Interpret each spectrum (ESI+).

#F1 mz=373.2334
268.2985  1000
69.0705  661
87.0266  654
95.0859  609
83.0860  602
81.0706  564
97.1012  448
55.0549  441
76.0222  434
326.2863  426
Fragments with one fitting formula: 97.1012 C7H13+, 95.0859 C7H11+, 83.0860 C6H11+, 81.0706 C6H9+, 69.0705 C5H9+, 55.0549 C4H7+.

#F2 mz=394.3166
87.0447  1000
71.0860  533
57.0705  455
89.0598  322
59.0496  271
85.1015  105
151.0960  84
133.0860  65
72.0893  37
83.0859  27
Best ion formula, uncertain: C20H44NO6+.
Candidates for C20H40O6 [M+NH4]+, with the chance of each: 26% methyl 3-[2-[2-(2-decoxyethoxy)ethoxy]ethoxy]propanoate, CCCCCCCCCCOCCOCCOCCOCCC(=O)OC; 3% 4-[2-[2-(2-decoxyethoxy)ethoxy]ethoxy]butanoic acid, CCCCCCCCCCOCCOCCOCCOCCCC(=O)O; 71% something else
Assigned peaks: 57.0705 C4H9+; 59.0496 C3H7O+; 71.0860 C5H11+; 85.1015 C6H13+; 87.0447 C4H7O2+; 89.0598 C4H9O2+; 133.0860 C6H13O3+

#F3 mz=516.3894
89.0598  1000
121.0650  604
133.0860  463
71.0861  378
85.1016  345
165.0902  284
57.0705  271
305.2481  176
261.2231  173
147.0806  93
Tentatively CCCCCCCCCCc1ccc(OCCOCCOCCOCCOCCOCCO)cc1 or a related isomer (C28H50O7, [M+NH4]+).
Candidates for C28H50O7 [M+NH4]+, with the chance of each: 30% CCCCCCCCCCc1ccc(OCCOCCOCCOCCOCCOCCO)cc1; 3% CCCCCCCC(C)(C)c1ccc(OCCOCCOCCOCCOCCOCCO)cc1 (in silico); 67% something else
Assigned peaks: 57.0705 C4H9+; 71.0861 C5H11+; 85.1016 C6H13+; 121.0650 C8H9O+; 147.0806 C10H11O+; 261.2231 C18H29O+

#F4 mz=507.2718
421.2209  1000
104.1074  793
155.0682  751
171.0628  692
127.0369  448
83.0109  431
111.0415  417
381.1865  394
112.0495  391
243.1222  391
Fragments with one fitting formula: 104.1074 C5H14NO+. Possible markers: 104.1074 (choline).

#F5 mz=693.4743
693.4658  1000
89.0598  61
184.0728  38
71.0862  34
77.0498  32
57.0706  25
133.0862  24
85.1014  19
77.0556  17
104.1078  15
Fragments with one fitting formula: 133.0862 C6H13O3+, 104.1078 C5H14NO+, 89.0598 C4H9O2+, 85.1014 C6H13+, 71.0862 C5H11+, 57.0706 C4H9+. Possible markers: 133.0862 (polyethylene glycol unit), 104.1078 (choline), 89.0598 (polyethylene glycol unit).

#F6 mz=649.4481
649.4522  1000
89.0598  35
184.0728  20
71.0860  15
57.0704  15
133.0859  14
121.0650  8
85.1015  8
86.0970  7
Fragments with one fitting formula: 121.0650 C8H9O+, 89.0598 C4H9O2+, 86.0970 C5H12N+, 85.1015 C6H13+, 71.0860 C5H11+, 57.0704 C4H9+. Possible markers: 89.0598 (polyethylene glycol unit).

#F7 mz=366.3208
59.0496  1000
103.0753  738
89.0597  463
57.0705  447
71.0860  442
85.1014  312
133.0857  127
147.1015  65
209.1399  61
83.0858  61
Ion C19H44NO5+, likely [M+NH4]+ of C19H40O5; structure open.
Assigned peaks: 57.0705 C4H9+; 59.0496 C3H7O+; 71.0860 C5H11+; 83.0858 C6H11+; 85.1014 C6H13+; 103.0753 C5H11O2+; 147.1015 C7H15O3+; 209.1399 C9H21O5+ (loss of C10H23N)

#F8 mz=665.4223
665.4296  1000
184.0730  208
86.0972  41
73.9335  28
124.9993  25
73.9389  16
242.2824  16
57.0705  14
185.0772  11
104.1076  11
Fragments with one fitting formula: 104.1076 C5H14NO+, 86.0972 C5H12N+, 57.0705 C4H9+.

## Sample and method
Organism listed for the study: Rattus norvegicus
Mass spectrometer: Thermo Q Exactive HF-X Orbitrap
Method: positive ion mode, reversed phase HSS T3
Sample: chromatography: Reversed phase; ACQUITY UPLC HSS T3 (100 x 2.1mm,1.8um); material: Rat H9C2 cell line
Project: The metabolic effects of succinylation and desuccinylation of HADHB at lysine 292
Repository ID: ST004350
